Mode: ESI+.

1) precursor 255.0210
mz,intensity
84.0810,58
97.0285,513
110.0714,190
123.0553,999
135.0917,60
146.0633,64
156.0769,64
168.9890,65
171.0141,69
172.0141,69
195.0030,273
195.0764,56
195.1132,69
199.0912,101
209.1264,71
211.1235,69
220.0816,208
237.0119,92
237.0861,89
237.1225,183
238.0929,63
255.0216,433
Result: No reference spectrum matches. No formula scored well. Observed at 0.7 min.

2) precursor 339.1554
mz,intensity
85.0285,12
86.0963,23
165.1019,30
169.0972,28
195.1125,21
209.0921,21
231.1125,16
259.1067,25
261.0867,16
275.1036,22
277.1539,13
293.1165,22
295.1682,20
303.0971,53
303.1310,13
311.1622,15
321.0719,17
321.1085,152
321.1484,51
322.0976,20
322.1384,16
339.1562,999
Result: Ion formula probably C16H23N2O6+. This ion alone may not settle the call. Observed at 1.1 min.

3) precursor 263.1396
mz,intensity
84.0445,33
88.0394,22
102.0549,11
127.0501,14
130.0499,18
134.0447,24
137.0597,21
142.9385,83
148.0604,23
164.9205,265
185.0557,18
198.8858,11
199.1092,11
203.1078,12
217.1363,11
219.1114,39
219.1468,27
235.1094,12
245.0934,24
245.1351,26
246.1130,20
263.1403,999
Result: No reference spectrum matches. No formula scored well. Low-mass fragments fit 137.0597 C8H9O2+, 130.0499 C5H8NO3+, 127.0501 C5H7N2O2+, 88.0394 C3H6NO2+, 84.0445 C4H6NO+. Observed at 0.7 min.

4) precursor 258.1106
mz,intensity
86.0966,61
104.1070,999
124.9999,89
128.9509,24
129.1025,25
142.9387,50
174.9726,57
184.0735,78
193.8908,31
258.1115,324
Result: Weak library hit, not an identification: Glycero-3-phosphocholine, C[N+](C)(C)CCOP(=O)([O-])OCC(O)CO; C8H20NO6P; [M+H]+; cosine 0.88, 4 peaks. Formula candidates: C8H21NO6P+ 0.38. Low-mass fragments fit 104.1070 C5H14NO+, 86.0966 C5H12N+. Observed at 0.8 min.

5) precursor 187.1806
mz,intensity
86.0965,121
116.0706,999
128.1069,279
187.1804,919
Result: Ion formula probably C10H23N2O+. Observed at 0.9 min.

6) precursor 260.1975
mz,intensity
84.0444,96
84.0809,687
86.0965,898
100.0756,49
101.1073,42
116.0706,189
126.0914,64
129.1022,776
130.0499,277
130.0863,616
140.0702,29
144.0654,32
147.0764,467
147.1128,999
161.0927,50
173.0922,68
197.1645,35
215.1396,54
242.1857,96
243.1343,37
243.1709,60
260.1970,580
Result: Likely formula C12H25N3O3 ([M+H]+, ion C12H26N3O3+). Class: Carboxylic acids and derivatives. Observed at 0.9 min.
Chance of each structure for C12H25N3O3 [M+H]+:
  isoleucyl-lysine, CCC(C)C(N)C(=O)NC(CCCCN)C(=O)O 20%
  leucyllysine, CC(C)CC(N)C(=O)NC(CCCCN)C(=O)O 12%
  something else 68%
Fragment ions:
  84.0444 = C4H6NO+ (loss of C8H20N2O2)
  84.0809 = C5H10N+ (loss of C7H16N2O3)
  86.0965 = C5H12N+ (loss of C7H14N2O3)
  100.0756 = C5H10NO+ (loss of C7H16N2O2)
  101.1073 = C5H13N2+ (loss of C7H13NO3)
  116.0706 = C5H10NO2+ (loss of C7H16N2O)
  126.0914 = C7H12NO+ (loss of C5H14N2O2)
  129.1022 = C6H13N2O+ (loss of C6H13NO2)
  130.0499 = C5H8NO3+ (loss of C7H18N2)
  130.0863 = C6H12NO2+ (loss of C6H14N2O)
  147.0764 = C5H11N2O3+ (loss of C7H15N)
  147.1128 = C6H15N2O2+ (loss of C6H11NO)
  161.0927 = C6H13N2O3+ (loss of C6H13N)
  173.0922 = C7H13N2O3+ (loss of C5H13N)
  215.1396 = C10H19N2O3+ (loss of C2H7N)
  242.1857 = C12H24N3O2+ (loss of H2O)
  243.1709 = C12H23N2O3+ (loss of NH3)
  260.1970 = C12H26N3O3+ precursor

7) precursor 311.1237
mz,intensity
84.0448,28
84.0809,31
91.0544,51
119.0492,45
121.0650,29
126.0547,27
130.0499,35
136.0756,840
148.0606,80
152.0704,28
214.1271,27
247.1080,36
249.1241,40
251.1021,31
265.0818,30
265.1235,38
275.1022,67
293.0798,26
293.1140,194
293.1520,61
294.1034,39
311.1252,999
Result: [M+H]+ of C14H18N2O6; a weak lead is tyrosylglutamic acid, NC(Cc1ccc(O)cc1)C(=O)NC(CCC(=O)O)C(=O)O or something close to it. Observed at 1.0 min.
Chance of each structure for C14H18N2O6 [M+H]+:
  tyrosylglutamic acid, NC(Cc1ccc(O)cc1)C(=O)NC(CCC(=O)O)C(=O)O 63%
  Glutamyltyrosine, NC(CCC(=O)NC(Cc1ccc(O)cc1)C(=O)O)C(=O)O 4%
  something else 33%
Fragment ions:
  91.0544 = C7H7+
  119.0492 = C8H7O+ (loss of C6H12N2O5)
  130.0499 = C5H8NO3+ (loss of C9H11NO3)
  136.0756 = C8H10NO+ (loss of C6H9NO5)
  148.0606 = C5H10NO4+ (loss of C9H9NO2)
  247.1080 = C13H15N2O3+ (loss of CH2O2 + H2O)
  249.1241 = C13H17N2O3+ (loss of CH2O3)
  275.1022 = C14H15N2O4+ (loss of 2 H2O)
  293.1140 = C14H17N2O5+ (loss of H2O)
  311.1252 = C14H19N2O6+ precursor

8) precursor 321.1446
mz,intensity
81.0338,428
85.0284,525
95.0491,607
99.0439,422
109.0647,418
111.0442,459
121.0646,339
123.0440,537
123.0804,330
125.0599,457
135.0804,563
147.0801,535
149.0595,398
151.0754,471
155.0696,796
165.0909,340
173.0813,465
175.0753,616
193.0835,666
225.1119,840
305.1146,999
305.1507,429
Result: Composition C16H21N2O5+; not identified further. A better scan would help confirm this. Observed at 1.4 min.
Fragment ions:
  81.0338 = C5H5O+
  85.0284 = C4H5O2+
  95.0491 = C6H7O+
  99.0439 = C5H7O2+
  109.0647 = C7H9O+
  111.0442 = C6H7O2+
  121.0646 = C8H9O+
  123.0440 = C7H7O2+ (loss of C9H14N2O3)
  123.0804 = C8H11O+ (loss of C8H10N2O4)
  125.0599 = C7H9O2+ (loss of C9H12N2O3)
  135.0804 = C9H11O+ (loss of C7H10N2O4)
  147.0801 = C10H11O+ (loss of C6H10N2O4)
  149.0595 = C9H9O2+ (loss of C7H12N2O3)
  151.0754 = C9H11O2+ (loss of C7H10N2O3)
  155.0696 = C8H11O3+ (loss of C8H10N2O2)
  165.0909 = C10H13O2+ (loss of C6H8N2O3)
  173.0813 = C8H13O4+ (loss of C8H8N2O)
  175.0753 = C11H11O2+ (loss of C5H10N2O3)
  225.1119 = C12H17O4+ (loss of C4H4N2O)

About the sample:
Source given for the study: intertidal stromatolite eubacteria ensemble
Instrument: Q Exactive
Study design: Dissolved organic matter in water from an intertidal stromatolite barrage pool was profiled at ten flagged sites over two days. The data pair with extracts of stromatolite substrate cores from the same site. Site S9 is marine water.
Sample: material: pool water (dissolved organic matter); method: C18 reverse phase, positive ESI, Q Exactive; setting: stromatolite barrage pool; site: S3
Data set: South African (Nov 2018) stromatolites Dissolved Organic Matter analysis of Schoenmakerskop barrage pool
